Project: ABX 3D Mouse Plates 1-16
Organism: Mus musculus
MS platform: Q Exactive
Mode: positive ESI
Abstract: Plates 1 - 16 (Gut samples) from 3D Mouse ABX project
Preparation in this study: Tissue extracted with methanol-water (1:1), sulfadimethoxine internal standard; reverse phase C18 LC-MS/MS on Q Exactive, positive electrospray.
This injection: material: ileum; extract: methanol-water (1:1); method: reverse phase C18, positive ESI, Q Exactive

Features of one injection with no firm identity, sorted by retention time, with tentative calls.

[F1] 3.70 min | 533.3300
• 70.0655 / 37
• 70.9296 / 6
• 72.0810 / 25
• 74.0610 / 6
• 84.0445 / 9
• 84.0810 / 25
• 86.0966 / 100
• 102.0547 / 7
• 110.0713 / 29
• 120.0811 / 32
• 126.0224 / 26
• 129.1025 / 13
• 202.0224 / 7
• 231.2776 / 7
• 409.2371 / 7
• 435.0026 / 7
Fragments with one fitting formula: 120.0811 C8H10N+, 110.0713 C5H8N3+, 102.0547 C4H8NO2+, 86.0966 C5H12N+, 84.0810 C5H10N+, 84.0445 C4H6NO+, 72.0810 C4H10N+, 70.0655 C4H8N+. Possible markers: 120.0811 (phenylalanine immonium), 110.0713 (histidine immonium), 86.0966 (leucine or isoleucine immonium). Formula: undetermined. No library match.

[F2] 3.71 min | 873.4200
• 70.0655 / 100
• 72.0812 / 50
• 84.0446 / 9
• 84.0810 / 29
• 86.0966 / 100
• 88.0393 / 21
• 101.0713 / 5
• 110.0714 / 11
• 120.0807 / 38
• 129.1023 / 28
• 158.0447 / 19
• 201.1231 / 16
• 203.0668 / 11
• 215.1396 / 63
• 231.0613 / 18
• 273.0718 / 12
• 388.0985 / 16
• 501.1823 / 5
Fragments with one fitting formula: 120.0807 C8H10N+, 110.0714 C5H8N3+, 88.0393 C3H6NO2+, 86.0966 C5H12N+, 84.0810 C5H10N+, 84.0446 C4H6NO+, 72.0812 C4H10N+, 70.0655 C4H8N+. Possible markers: 120.0807 (phenylalanine immonium), 86.0966 (leucine or isoleucine immonium), 84.0810 (lysine or pipecolate immonium). Formula: undetermined. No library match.

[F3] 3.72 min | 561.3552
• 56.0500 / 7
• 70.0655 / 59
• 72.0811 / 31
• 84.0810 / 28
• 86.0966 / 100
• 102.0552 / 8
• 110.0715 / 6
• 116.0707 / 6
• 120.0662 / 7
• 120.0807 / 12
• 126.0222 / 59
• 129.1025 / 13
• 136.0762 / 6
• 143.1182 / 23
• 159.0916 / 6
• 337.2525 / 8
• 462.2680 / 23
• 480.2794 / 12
Fragments with one fitting formula: 159.0916 C10H11N2+, 143.1182 C7H15N2O+, 136.0762 C8H10NO+, 120.0807 C8H10N+, 120.0662 C4H10NO3+, 116.0707 C5H10NO2+, 110.0715 C5H8N3+, 102.0552 C4H8NO2+, 86.0966 C5H12N+, 84.0810 C5H10N+, 72.0811 C4H10N+, 70.0655 C4H8N+, 56.0500 C3H6N+. Possible markers: 86.0966 (leucine or isoleucine immonium), 84.0810 (lysine or pipecolate immonium), 70.0655 (proline immonium). Formula: undetermined. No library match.

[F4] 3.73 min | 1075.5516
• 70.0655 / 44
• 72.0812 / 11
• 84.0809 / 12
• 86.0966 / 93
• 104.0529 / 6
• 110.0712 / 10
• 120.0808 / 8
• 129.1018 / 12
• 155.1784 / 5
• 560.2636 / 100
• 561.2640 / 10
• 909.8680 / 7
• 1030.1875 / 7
Fragments with one fitting formula: 120.0808 C8H10N+, 110.0712 C5H8N3+, 86.0966 C5H12N+, 84.0809 C5H10N+, 72.0812 C4H10N+, 70.0655 C4H8N+. Possible markers: 86.0966 (leucine or isoleucine immonium), 70.0655 (proline immonium). Formula: undetermined. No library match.

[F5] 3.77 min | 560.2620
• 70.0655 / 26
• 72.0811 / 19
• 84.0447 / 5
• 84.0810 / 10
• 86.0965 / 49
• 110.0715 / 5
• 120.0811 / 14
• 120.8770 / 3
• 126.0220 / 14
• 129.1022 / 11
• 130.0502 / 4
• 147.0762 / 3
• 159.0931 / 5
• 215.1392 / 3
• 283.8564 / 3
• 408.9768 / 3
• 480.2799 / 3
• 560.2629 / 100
Fragments with one fitting formula: 147.0762 C5H11N2O3+, 130.0502 C5H8NO3+, 120.0811 C8H10N+, 110.0715 C5H8N3+, 86.0965 C5H12N+, 84.0810 C5H10N+, 84.0447 C4H6NO+, 72.0811 C4H10N+, 70.0655 C4H8N+. Possible markers: 120.0811 (phenylalanine immonium), 86.0965 (leucine or isoleucine immonium), 84.0810 (lysine or pipecolate immonium). Formula: undetermined. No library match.

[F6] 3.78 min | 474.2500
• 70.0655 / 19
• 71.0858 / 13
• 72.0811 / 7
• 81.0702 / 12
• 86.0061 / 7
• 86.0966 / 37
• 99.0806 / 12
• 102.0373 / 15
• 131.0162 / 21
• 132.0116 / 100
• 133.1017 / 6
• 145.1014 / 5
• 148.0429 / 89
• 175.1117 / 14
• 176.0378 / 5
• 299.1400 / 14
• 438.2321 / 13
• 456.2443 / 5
Likely formula C23H39NO7S ([M+H]+, ion C23H40NO7S+).
Annotated peaks: m/z 456.2443 C23H38NO6S+ loss of H2O; m/z 438.2321 C23H36NO5S+ loss of 2 H2O; m/z 176.0378 C6H10NO3S+; m/z 175.1117 C12H15O+; m/z 148.0429 C5H10NO2S+; m/z 145.1014 C11H13+; m/z 133.1017 C10H13+; m/z 132.0116 C4H6NO2S+; m/z 131.0162 C5H7O2S+; m/z 102.0373 C4H8NS+; m/z 99.0806 C6H11O+; m/z 86.0966 C5H12N+; m/z 86.0061 C3H4NS+; m/z 81.0702 C6H9+; m/z 72.0811 C4H10N+; m/z 71.0858 C5H11+; m/z 70.0655 C4H8N+

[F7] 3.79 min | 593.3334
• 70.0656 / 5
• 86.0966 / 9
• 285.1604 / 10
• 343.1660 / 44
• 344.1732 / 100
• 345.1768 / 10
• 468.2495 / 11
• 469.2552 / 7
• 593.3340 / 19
Likely formula C33H44N4O6 ([M+H]+, ion C33H45N4O6+). Likely class: Tetrapyrroles and derivatives.
Annotated peaks: m/z 593.3340 C33H45N4O6+ (precursor); m/z 468.2495 C26H34N3O5+ loss of C7H11NO; m/z 344.1732 C19H24N2O4+•; m/z 343.1660 C19H23N2O4+; m/z 285.1604 C17H21N2O2+; m/z 86.0966 C5H12N+; m/z 70.0656 C4H8N+
Possible structures for C33H44N4O6 [M+H]+ (probability): CCC1=C(C)C(Cc2[nH]c(C=C3N=C(CC4NC(=O)C(C)C4CC)C(C)=C3CCC(=O)O)c(CCC(=O)O)c2C)NC1=O (in silico) (16%); other (84%)

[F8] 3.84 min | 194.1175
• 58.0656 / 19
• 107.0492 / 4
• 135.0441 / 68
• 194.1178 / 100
[M]+ of C11H16NO2; best candidate, uncertain: (4-carboxyphenyl)methyl-trimethylazanium, C[N+](C)(C)Cc1ccc(C(=O)O)cc1.
Annotated peaks: m/z 194.1178 C11H16NO2+ (precursor); m/z 135.0441 C8H7O2+ loss of C3H9N; m/z 107.0492 C7H7O+ loss of C4H9NO; m/z 58.0656 C3H8N+ loss of C8H8O2
Possible structures for C11H16NO2 [M]+ (probability): (4-carboxyphenyl)methyl-trimethylazanium, C[N+](C)(C)Cc1ccc(C(=O)O)cc1 (58%); (3-carboxyphenyl)methyl-trimethylazanium, C[N+](C)(C)Cc1cccc(C(=O)O)c1 (6%); other (36%)

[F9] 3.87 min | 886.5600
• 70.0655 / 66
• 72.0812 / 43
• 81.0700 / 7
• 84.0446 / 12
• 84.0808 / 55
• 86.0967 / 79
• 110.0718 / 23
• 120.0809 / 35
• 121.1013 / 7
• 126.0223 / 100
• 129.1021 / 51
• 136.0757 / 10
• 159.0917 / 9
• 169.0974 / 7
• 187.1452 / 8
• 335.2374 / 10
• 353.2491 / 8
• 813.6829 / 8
Fragments with one fitting formula: 169.0974 C8H13N2O2+, 159.0917 C10H11N2+, 121.1013 C9H13+, 120.0809 C8H10N+, 86.0967 C5H12N+, 84.0808 C5H10N+, 84.0446 C4H6NO+, 81.0700 C6H9+, 72.0812 C4H10N+, 70.0655 C4H8N+. Possible markers: 120.0809 (phenylalanine immonium), 86.0967 (leucine or isoleucine immonium), 84.0808 (lysine or pipecolate immonium). Formula: undetermined. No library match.

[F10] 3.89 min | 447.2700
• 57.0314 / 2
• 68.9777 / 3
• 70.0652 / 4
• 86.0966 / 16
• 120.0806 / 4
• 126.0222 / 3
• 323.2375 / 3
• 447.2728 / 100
Fragments with one fitting formula: 120.0806 C8H10N+, 86.0966 C5H12N+, 70.0652 C4H8N+. Possible markers: 120.0806 (phenylalanine immonium), 86.0966 (leucine or isoleucine immonium), 70.0652 (proline immonium). Formula: undetermined. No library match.

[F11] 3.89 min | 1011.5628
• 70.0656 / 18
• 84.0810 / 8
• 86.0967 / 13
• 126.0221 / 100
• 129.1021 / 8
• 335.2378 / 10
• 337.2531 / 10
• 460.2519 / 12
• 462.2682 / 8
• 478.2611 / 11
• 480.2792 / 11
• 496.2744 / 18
Fragments with one fitting formula: 86.0967 C5H12N+, 84.0810 C5H10N+, 70.0656 C4H8N+. Possible markers: 70.0656 (proline immonium). Formula: undetermined. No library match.

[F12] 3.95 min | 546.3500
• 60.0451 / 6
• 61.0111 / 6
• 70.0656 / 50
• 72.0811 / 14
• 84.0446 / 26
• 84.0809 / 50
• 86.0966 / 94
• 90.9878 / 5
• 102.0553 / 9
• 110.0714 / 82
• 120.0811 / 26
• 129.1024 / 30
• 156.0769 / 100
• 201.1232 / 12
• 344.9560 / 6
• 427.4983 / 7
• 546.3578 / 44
Fragments with one fitting formula: 156.0769 C6H10N3O2+, 120.0811 C8H10N+, 110.0714 C5H8N3+, 102.0553 C4H8NO2+, 86.0966 C5H12N+, 84.0809 C5H10N+, 84.0446 C4H6NO+, 72.0811 C4H10N+, 70.0656 C4H8N+, 60.0451 C2H6NO+. Possible markers: 120.0811 (phenylalanine immonium), 110.0714 (histidine immonium), 86.0966 (leucine or isoleucine immonium). Ranked ion formulas (unconfirmed): C25H48N5O8+, score 0.09. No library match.

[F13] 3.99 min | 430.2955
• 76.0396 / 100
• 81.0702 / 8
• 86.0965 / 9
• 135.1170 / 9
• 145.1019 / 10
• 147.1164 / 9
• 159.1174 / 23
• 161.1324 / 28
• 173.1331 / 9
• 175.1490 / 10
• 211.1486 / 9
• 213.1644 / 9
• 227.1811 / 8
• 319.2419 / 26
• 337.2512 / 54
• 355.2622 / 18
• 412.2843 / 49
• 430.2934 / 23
[M+H-2H2O]+ of C26H43NO6, probably glycohyocholic acid, CC(CCC(=O)NCC(=O)O)C1CCC2C3C(O)C(O)C4CC(O)CCC4(C)C3CCC12C. Likely class: Steroids and steroid derivatives.
Annotated peaks: m/z 430.2934 C26H40NO4+ (precursor); m/z 412.2843 C26H38NO3+ loss of H2O; m/z 355.2622 C24H35O2+ loss of C2H5NO2; m/z 319.2419 C24H31+ loss of C2H9NO4; m/z 213.1644 C16H21+; m/z 211.1486 C16H19+; m/z 175.1490 C13H19+; m/z 173.1331 C13H17+; m/z 161.1324 C12H17+; m/z 159.1174 C12H15+; m/z 147.1164 C11H15+; m/z 145.1019 C11H13+; m/z 135.1170 C10H15+; m/z 86.0965 C5H12N+; m/z 81.0702 C6H9+; m/z 76.0396 C2H6NO2+
Possible structures for C26H43NO6 [M+H-2H2O]+ (probability): glycohyocholic acid, CC(CCC(=O)NCC(=O)O)C1CCC2C3C(O)C(O)C4CC(O)CCC4(C)C3CCC12C (85%); other (15%)

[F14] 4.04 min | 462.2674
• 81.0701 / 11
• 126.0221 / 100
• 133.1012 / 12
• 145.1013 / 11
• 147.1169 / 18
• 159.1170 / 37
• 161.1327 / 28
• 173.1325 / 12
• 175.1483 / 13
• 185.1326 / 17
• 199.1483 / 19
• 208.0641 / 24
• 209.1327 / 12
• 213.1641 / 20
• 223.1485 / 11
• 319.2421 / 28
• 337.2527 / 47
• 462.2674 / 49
Ion formula probably C26H40NO4S+.
Annotated peaks: m/z 462.2674 C26H40NO4S+ (precursor); m/z 337.2527 C24H33O+ loss of C2H7NO3S; m/z 319.2421 C24H31+ loss of C2H9NO4S; m/z 223.1485 C17H19+; m/z 213.1641 C16H21+; m/z 209.1327 C16H17+; m/z 208.0641 C7H14NO4S+; m/z 199.1483 C15H19+; m/z 185.1326 C14H17+; m/z 175.1483 C13H19+; m/z 173.1325 C13H17+; m/z 161.1327 C12H17+; m/z 159.1170 C12H15+; m/z 147.1169 C11H15+; m/z 145.1013 C11H13+; m/z 133.1012 C10H13+; m/z 126.0221 C2H8NO3S+; m/z 81.0701 C6H9+

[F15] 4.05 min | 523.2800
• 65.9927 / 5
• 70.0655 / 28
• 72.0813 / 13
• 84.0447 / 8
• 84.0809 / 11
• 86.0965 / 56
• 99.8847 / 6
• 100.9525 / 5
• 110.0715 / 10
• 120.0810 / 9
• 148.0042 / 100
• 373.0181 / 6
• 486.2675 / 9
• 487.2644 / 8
Fragments with one fitting formula: 120.0810 C8H10N+, 110.0715 C5H8N3+, 86.0965 C5H12N+, 84.0809 C5H10N+, 84.0447 C4H6NO+, 72.0813 C4H10N+, 70.0655 C4H8N+. Possible markers: 86.0965 (leucine or isoleucine immonium), 70.0655 (proline immonium). Formula: undetermined. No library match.

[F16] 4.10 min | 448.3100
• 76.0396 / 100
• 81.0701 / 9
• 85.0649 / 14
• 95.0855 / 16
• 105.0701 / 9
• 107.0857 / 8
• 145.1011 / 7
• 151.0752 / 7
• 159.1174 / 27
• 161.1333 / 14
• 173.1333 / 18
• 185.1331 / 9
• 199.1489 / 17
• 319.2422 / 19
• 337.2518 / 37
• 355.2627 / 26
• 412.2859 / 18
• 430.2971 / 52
Fragments with one fitting formula: 173.1333 C13H17+, 161.1333 C12H17+, 159.1174 C12H15+, 145.1011 C11H13+, 107.0857 C8H11+, 105.0701 C8H9+, 95.0855 C7H11+, 85.0649 C5H9O+, 81.0701 C6H9+, 76.0396 C2H6NO2+. Formula: undetermined. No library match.

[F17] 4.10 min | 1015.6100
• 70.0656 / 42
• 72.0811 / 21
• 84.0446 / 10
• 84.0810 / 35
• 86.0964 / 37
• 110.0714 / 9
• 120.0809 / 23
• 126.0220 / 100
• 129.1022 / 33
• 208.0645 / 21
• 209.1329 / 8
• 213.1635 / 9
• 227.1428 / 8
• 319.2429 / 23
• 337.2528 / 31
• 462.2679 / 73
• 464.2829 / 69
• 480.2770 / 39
Fragments with one fitting formula: 120.0809 C8H10N+, 110.0714 C5H8N3+, 86.0964 C5H12N+, 84.0810 C5H10N+, 84.0446 C4H6NO+, 72.0811 C4H10N+, 70.0656 C4H8N+. Possible markers: 120.0809 (phenylalanine immonium), 86.0964 (leucine or isoleucine immonium), 84.0810 (lysine or pipecolate immonium). Formula: undetermined. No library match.

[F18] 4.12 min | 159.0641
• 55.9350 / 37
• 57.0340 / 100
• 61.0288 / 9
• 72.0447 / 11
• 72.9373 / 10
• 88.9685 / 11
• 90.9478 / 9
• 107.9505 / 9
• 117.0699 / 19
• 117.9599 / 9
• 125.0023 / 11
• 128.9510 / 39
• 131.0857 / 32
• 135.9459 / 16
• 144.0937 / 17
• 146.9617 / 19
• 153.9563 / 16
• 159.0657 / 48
Likely formula C7H10O4 ([M+H]+, ion C7H11O4+).

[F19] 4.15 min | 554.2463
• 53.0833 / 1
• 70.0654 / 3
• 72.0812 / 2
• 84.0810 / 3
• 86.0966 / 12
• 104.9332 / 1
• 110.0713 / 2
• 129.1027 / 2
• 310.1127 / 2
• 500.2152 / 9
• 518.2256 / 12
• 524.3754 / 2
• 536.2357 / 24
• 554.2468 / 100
Mass differences fit H2O to 536.2357, 2 H2O to 518.2256, 3 H2O to 500.2152. Fragments with one fitting formula: 110.0713 C5H8N3+, 86.0966 C5H12N+, 84.0810 C5H10N+, 72.0812 C4H10N+, 70.0654 C4H8N+. Possible markers: 86.0966 (leucine or isoleucine immonium). Ranked ion formulas (unconfirmed): C24H36N5O10+, score 0.25. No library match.

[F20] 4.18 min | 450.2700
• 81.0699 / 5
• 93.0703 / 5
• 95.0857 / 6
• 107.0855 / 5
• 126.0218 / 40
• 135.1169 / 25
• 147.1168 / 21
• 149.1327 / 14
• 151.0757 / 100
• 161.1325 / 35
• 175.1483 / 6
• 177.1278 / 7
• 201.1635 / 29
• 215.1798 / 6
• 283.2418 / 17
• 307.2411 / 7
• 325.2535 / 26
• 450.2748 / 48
[M+H-2H2O]+ of C25H43NO6S; a weak lead is CC(CC(=O)NCCS(=O)(=O)O)C1CCC2C3C(O)CC4CC(O)CCC4(C)C3CCC12C or something close to it. Likely class: Steroids and steroid derivatives.
Annotated peaks: m/z 325.2535 C23H33O+ loss of C2H7NO3S; m/z 307.2411 C23H31+ loss of C2H9NO4S; m/z 283.2418 C21H31+ loss of C4H9NO4S; m/z 215.1798 C16H23+; m/z 201.1635 C15H21+; m/z 177.1278 C12H17O+; m/z 175.1483 C13H19+; m/z 161.1325 C12H17+; m/z 151.0757 C9H11O2+; m/z 149.1327 C11H17+; m/z 147.1168 C11H15+; m/z 135.1169 C10H15+; m/z 126.0218 C2H8NO3S+; m/z 107.0855 C8H11+; m/z 95.0857 C7H11+; m/z 93.0703 C7H9+; m/z 81.0699 C6H9+

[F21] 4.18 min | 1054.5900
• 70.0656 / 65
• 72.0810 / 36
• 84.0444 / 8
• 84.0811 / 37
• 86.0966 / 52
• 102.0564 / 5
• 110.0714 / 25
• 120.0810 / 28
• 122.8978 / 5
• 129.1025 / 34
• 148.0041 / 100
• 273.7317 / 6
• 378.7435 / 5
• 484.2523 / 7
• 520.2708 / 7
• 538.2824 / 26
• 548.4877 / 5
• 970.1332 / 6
Fragments with one fitting formula: 120.0810 C8H10N+, 110.0714 C5H8N3+, 86.0966 C5H12N+, 84.0811 C5H10N+, 84.0444 C4H6NO+, 72.0810 C4H10N+, 70.0656 C4H8N+. Possible markers: 120.0810 (phenylalanine immonium), 110.0714 (histidine immonium), 86.0966 (leucine or isoleucine immonium). Formula: undetermined. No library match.

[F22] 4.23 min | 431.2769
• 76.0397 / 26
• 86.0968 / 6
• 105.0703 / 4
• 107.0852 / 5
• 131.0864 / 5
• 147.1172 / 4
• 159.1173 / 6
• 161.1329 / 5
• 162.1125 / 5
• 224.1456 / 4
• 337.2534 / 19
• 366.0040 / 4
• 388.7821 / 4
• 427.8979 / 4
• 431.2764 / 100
Fragments with one fitting formula: 162.1125 C7H16NO3+, 161.1329 C12H17+, 159.1173 C12H15+, 147.1172 C11H15+, 131.0864 C10H11+, 107.0852 C8H11+, 105.0703 C8H9+, 86.0968 C5H12N+, 76.0397 C2H6NO2+. Possible markers: 86.0968 (leucine or isoleucine immonium). Formula: undetermined. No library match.

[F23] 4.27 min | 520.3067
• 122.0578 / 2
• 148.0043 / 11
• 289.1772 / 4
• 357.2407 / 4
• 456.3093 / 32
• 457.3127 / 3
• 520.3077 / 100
Likely formula C27H47NO5S ([M+Na]+, ion C27H47NNaO5S+). Likely class: Steroids and steroid derivatives.
Annotated peaks: m/z 520.3077 C27H47NNaO5S+ (precursor); m/z 456.3093 C26H43NNaO4+ loss of CH4OS; m/z 357.2407 C21H34NaO3+ loss of C6H13NO2S; m/z 289.1772 C16H26NaO3+; m/z 148.0043 C2H7NNaO3S+; m/z 122.0578 C5H9NNaO+

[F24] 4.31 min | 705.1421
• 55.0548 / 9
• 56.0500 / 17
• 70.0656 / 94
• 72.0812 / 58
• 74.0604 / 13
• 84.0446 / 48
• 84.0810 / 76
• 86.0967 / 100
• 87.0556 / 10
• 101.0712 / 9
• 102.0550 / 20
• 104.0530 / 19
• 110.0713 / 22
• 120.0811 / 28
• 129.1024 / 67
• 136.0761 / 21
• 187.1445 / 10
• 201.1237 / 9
Fragments with one fitting formula: 136.0761 C8H10NO+, 120.0811 C8H10N+, 110.0713 C5H8N3+, 102.0550 C4H8NO2+, 101.0712 C4H9N2O+, 87.0556 C3H7N2O+, 86.0967 C5H12N+, 84.0810 C5H10N+, 84.0446 C4H6NO+, 74.0604 C3H8NO+, 72.0812 C4H10N+, 70.0656 C4H8N+, 56.0500 C3H6N+, 55.0548 C4H7+. Possible markers: 136.0761 (tyrosine immonium), 120.0811 (phenylalanine immonium), 110.0713 (histidine immonium). Formula: undetermined. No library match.

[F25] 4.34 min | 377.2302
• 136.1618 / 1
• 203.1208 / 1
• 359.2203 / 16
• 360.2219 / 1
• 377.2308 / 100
Likely formula C20H34O5 ([M+Na]+, ion C20H34NaO5+).
Annotated peaks: m/z 377.2308 C20H34NaO5+ (precursor); m/z 359.2203 C20H32NaO4+ loss of H2O
Possible structures for C20H34O5 [M+Na]+ (probability): dinoprost, CCCCCC(O)C=CC1C(O)CC(O)C1CC=CCCCC(=O)O (46%); alprostadil, CCCCCC(O)C=CC1C(O)CC(=O)C1CCCCCCC(=O)O (11%); other (43%)
